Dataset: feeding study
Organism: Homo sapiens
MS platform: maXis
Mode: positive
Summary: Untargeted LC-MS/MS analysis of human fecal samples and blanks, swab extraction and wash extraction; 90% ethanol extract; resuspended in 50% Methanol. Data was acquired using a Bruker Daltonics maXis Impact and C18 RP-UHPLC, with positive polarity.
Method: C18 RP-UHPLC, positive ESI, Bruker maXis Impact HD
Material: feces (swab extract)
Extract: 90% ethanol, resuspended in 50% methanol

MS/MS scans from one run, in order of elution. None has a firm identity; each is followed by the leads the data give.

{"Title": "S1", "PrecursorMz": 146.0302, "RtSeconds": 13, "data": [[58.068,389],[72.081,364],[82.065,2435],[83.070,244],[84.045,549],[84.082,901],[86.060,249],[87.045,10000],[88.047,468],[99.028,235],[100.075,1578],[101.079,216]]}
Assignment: Unknown.

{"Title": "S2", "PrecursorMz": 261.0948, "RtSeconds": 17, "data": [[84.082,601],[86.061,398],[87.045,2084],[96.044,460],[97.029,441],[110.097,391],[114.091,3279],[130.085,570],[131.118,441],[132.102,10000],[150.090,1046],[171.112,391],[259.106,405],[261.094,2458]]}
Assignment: Fragments with one fitting formula: 87.045 C4H7O2+, 84.082 C5H10N+.

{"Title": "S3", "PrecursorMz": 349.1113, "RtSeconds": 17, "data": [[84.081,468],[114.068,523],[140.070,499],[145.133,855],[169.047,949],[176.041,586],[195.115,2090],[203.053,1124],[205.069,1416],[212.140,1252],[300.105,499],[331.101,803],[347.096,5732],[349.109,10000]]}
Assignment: Ranked ion formulas (unconfirmed): C13H18N4NaO6+ (100% of fragment height). Mass differences fit H2O to 331.101, C6H10O4 to 203.053, C6H12O6 to 169.047. Fragments with one fitting formula: 84.081 C5H10N+.

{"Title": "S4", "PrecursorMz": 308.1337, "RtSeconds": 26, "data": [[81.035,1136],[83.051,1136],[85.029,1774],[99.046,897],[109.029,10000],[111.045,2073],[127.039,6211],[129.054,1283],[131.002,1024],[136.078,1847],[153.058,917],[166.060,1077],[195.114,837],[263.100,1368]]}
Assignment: Fragments with one fitting formula: 99.046 C5H7O2+, 83.051 C5H7O+.

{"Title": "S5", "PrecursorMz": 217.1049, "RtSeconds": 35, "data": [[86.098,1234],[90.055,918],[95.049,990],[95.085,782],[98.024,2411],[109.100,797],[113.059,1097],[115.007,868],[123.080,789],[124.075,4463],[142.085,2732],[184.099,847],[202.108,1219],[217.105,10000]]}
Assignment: Not annotated.

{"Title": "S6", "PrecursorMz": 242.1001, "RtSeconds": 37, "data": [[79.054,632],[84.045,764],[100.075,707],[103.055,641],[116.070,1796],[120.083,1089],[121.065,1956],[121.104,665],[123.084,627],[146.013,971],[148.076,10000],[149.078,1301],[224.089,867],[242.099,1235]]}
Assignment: Ranked ion formulas (unconfirmed): C9H17NNaO5+ (63% of fragment height). Fragments with one fitting formula: 116.070 C5H10NO2+, 103.055 C8H7+, 84.045 C4H6NO+.

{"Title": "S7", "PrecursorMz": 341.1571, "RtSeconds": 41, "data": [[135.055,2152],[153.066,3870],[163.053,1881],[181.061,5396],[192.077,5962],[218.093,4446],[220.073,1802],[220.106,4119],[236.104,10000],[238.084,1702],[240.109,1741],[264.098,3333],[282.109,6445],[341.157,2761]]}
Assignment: No confident match or formula.

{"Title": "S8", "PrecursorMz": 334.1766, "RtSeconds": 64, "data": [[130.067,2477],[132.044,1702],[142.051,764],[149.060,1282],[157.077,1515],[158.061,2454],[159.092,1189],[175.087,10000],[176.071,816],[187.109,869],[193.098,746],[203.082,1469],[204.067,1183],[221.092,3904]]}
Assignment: C17H24N3O4+; most likely C17H23N3O4 as [M+H]+. No structure assigned. (p = 0.78).
Structure candidates for C17H23N3O4 [M+H]+, most likely first: CC(C)CC(NC(=O)C(N)CC1C(=O)Nc2ccccc21)C(=O)O: 0.11; CC(C)CC(N)C(=O)NC(CC1C(=O)Nc2ccccc21)C(=O)O (in silico): 0.04; not listed: 0.85
Peak formulas, by exact mass: 221.092 C11H13N2O3+; 204.067 C11H10NO3+; 203.082 C11H11N2O2+; 193.098 C10H13N2O2+; 187.109 C8H15N2O3+; 176.071 C10H10NO2+; 175.087 C10H11N2O+; 159.092 C10H11N2+; 158.061 C10H8NO+; 157.077 C10H9N2+; 149.060 C9H9O2+; 142.051 C6H8NO3+; 132.044 C8H6NO+; 130.067 C9H8N+

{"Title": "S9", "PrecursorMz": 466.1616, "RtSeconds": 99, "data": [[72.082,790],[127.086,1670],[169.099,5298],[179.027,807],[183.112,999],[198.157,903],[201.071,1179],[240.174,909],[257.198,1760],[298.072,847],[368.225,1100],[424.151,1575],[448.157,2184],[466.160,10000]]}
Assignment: Mass differences fit C2H2O to 424.151. Fragments with one fitting formula: 72.082 C4H10N+.

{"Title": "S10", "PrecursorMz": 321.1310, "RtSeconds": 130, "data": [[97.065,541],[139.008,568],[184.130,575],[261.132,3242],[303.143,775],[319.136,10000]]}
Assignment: Best ion formula, uncertain: C12H26KO7+. This ion alone may not settle the call. Some main peaks are unassigned, so the spectrum may be mixed.

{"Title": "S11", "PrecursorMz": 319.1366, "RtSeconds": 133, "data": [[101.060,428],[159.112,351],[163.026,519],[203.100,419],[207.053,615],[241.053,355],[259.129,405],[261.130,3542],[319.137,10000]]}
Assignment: Best ion formula, uncertain: C12H24NaO8+. (p = 0.61).
Peak formulas, by exact mass: 319.137 C12H24NaO8+ (precursor); 261.130 C10H22NaO6+ (loss of C2H2O2); 101.060 C5H9O2+

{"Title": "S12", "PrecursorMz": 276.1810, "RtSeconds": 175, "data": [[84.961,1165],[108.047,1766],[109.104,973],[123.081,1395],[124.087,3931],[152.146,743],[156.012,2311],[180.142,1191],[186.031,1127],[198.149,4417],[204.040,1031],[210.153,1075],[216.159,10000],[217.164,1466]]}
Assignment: Ranked ion formulas (unconfirmed): C13H26NO5+ (45% of fragment height). Mass differences fit C2H4O2 to 216.159.

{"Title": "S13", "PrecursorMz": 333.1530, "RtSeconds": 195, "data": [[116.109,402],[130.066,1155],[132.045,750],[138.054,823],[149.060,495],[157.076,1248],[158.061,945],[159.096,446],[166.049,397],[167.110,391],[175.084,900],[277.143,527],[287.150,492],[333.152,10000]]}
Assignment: Fragments with one fitting formula: 116.109 C6H14NO+.

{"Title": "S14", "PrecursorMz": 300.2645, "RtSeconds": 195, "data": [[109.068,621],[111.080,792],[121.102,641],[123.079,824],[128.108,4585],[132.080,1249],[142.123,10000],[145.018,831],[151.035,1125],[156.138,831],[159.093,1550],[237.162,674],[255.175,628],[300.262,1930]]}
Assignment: Ranked ion formulas (unconfirmed): C16H34N3O2+ (65% of fragment height). Fragments with one fitting formula: 121.102 C9H13+.

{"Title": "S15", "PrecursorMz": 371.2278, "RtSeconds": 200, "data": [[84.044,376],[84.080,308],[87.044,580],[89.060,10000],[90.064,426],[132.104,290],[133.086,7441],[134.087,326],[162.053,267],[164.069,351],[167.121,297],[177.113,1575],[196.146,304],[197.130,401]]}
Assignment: Likely Octaethylene glycol, OCCOCCOCCOCCOCCOCCOCCOCCO (C16H34O9, [M+H]+). (p = 0.88).
Structure candidates for C16H34O9 [M+H]+, most likely first: Octaethylene glycol, OCCOCCOCCOCCOCCOCCOCCOCCO: 0.88; not listed: 0.12
Peak formulas, by exact mass: 177.113 C8H17O4+ (piece *CCOCCOCCOCCO); 133.086 C6H13O3+ (piece *CCOCCOCCO); 89.060 C4H9O2+ (piece *CCOCCO); 87.044 C4H7O2+

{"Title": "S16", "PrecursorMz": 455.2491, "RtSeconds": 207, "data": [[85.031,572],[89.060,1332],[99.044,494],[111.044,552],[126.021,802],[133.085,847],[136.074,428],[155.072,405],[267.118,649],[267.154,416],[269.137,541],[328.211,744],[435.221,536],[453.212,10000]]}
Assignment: The ion is C20H39O11+. This scan alone may not settle the call. Some main peaks are unassigned, so the spectrum may be mixed.

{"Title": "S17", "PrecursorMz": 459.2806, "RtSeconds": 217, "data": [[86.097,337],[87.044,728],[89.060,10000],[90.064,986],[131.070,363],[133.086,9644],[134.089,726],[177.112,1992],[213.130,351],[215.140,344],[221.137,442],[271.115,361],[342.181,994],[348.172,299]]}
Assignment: Likely decaethylene glycol, OCCOCCOCCOCCOCCOCCOCCOCCOCCOCCO (C20H42O11, [M+H]+). (p = 0.87).
Structure candidates for C20H42O11 [M+H]+, most likely first: decaethylene glycol, OCCOCCOCCOCCOCCOCCOCCOCCOCCOCCO: 0.87; not listed: 0.13
Peak formulas, by exact mass: 221.137 C10H21O5+ (piece *CCOCCOCCOCCOCCO); 177.112 C8H17O4+ (piece *CCOCCOCCOCCO); 133.086 C6H13O3+ (piece *CCOCCOCCO); 89.060 C4H9O2+ (piece *CCOCCO); 87.044 C4H7O2+

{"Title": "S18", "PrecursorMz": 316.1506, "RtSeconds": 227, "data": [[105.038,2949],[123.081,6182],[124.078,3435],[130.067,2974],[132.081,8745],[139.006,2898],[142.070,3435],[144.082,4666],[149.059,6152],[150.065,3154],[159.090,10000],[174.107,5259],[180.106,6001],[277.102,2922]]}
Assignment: No annotation.

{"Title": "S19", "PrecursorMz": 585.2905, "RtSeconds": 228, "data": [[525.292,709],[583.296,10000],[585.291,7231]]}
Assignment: The ion is C24H50KO13+. This ion alone may not settle the call. Some main peaks are unassigned, so the spectrum may be mixed.

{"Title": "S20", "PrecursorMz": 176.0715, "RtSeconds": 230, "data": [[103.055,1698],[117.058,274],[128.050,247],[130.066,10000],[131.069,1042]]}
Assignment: Likely Indole-3-acetic acid, O=C(O)Cc1c[nH]c2ccccc12 (C10H9NO2, [M+H]+). (p = 0.71).
Structure candidates for C10H9NO2 [M+H]+, most likely first: Indole-3-acetic acid, O=C(O)Cc1c[nH]c2ccccc12: 0.71; not listed: 0.29
Peak formulas, by exact mass: 130.066 C9H8N+ indolylmethyl (quinolinium); 103.055 C8H7+ (loss of C2H3NO2)

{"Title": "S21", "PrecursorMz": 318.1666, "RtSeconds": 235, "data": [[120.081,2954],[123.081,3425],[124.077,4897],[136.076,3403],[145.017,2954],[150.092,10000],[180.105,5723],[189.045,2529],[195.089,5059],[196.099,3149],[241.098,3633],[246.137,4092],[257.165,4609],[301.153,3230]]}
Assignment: Best ion formula, uncertain: C16H25NNaO4+. This ion alone may not settle the call.

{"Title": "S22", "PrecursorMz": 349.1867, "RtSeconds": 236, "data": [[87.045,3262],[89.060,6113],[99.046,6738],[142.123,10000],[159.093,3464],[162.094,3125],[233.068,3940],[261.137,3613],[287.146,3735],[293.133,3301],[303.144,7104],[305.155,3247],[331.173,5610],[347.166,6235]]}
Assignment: Mass differences fit H2O to 331.173, C2H6O to 303.144. Fragments with one fitting formula: 99.046 C5H7O2+, 89.060 C4H9O2+, 87.045 C4H7O2+. Often a marker: 89.060 (polyethylene glycol unit); isomers are possible.

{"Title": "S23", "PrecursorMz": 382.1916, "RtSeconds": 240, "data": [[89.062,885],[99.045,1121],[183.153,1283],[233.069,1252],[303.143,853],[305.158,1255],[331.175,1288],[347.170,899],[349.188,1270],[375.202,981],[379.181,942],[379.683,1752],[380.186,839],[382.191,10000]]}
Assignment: Not annotated.

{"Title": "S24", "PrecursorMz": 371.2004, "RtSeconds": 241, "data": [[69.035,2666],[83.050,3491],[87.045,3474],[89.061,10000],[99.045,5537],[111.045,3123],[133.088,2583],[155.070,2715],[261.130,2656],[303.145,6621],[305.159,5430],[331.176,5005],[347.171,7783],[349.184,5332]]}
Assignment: Fragments with one fitting formula: 89.061 C4H9O2+, 87.045 C4H7O2+. Often a marker: 89.061 (polyethylene glycol unit); isomers are possible.

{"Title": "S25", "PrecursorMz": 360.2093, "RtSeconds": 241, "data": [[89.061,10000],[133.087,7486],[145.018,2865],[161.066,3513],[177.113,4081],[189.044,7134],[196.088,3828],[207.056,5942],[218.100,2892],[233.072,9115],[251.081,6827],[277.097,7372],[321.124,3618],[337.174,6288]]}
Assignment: Fragments with one fitting formula: 89.061 C4H9O2+. Often a marker: 89.061 (polyethylene glycol unit); isomers are possible.

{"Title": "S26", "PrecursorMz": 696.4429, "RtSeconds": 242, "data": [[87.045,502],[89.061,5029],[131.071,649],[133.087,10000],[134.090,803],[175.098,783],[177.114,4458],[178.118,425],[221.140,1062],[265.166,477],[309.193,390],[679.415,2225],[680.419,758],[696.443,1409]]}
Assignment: Tentatively HO-PEG15-OH, OCCOCCOCCOCCOCCOCCOCCOCCOCCOCCOCCOCCOCCOCCOCCO or a related isomer (C30H62O16, [M+NH4]+). This scan alone may not settle the call. (p = 0.68).
Structure candidates for C30H62O16 [M+NH4]+, most likely first: HO-PEG15-OH, OCCOCCOCCOCCOCCOCCOCCOCCOCCOCCOCCOCCOCCOCCOCCO: 0.39; not listed: 0.61
Peak formulas, by exact mass: 696.443 C30H66NO16+ (precursor); 679.415 C30H63O16+ (loss of NH3); 265.166 C12H25O6+; 221.140 C10H21O5+; 177.114 C8H17O4+; 175.098 C8H15O4+; 133.087 C6H13O3+; 131.071 C6H11O3+; 89.061 C4H9O2+; 87.045 C4H7O2+

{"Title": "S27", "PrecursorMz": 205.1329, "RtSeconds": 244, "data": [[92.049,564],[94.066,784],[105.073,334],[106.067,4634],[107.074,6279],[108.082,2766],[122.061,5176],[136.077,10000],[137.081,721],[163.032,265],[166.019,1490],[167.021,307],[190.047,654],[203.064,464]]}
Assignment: Ranked ion formulas (unconfirmed): C12H17N2O+ (62% of fragment height). If right, neutral C12H16N2O, [M+H]+. Assuming C12H17N2O+: assigned ions: 136.077 C8H10NO+, 122.061 C7H8NO+, 108.082 C7H10N+, 106.067 C7H8N+, 94.066 C6H8N+, 92.049 C6H6N+.

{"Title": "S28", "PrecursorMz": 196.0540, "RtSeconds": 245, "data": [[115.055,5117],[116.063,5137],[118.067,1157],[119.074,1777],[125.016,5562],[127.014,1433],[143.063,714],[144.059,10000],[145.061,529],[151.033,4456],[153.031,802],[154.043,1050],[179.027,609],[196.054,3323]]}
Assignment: Ranked ion formulas (unconfirmed): C10H11ClNO+ (69% of fragment height). Mass differences fit C2H2O to 154.043, CH3NO to 151.033.

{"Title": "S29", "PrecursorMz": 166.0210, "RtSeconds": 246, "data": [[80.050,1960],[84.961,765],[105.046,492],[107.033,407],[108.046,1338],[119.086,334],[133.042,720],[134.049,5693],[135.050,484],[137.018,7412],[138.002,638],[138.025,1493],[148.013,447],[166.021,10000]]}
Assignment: Mass differences fit CO to 138.025.
